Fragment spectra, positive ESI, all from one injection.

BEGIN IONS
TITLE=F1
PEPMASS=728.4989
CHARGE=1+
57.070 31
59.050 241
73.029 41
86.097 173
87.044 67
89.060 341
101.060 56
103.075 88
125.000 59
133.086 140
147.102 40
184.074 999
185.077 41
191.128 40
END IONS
Fragments with one fitting formula: 133.086 C6H13O3+, 103.075 C5H11O2+, 101.060 C5H9O2+, 89.060 C4H9O2+, 87.044 C4H7O2+, 86.097 C5H12N+, 59.050 C3H7O+. Possible markers: 89.060 (polyethylene glycol unit). No confident formula. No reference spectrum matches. Observed at 406 s.

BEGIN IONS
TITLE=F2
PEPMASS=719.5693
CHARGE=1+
59.050 108 C3H7O+
60.081 32
86.097 115 C5H12N+
87.044 22
89.060 117
91.892 23
103.076 22
104.107 24
125.000 53 C2H6O4P+
133.086 31
147.102 18
177.112 18
184.074 999 C5H15NO4P+
185.077 45
END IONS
Ion C39H80N2O7P+, likely [M+H]+ of C39H79N2O7P; structure open. Estimated probability 0.83. Observed at 416 s.

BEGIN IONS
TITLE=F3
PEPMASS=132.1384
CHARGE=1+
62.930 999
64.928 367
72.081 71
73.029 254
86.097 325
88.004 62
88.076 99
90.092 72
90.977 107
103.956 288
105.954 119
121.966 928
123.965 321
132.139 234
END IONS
Tentative composition C7H18NO+. Much of the strong signal is not assigned to this ion. Observed at 487 s.

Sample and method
Source: Mus musculus
Acquired on: Q Exactive
Material: serum
Method: C18 positive mode DDA Q Exactive
Study: Maternal Infant Mouse Antibiotics
Keywords: antibiotics, milk
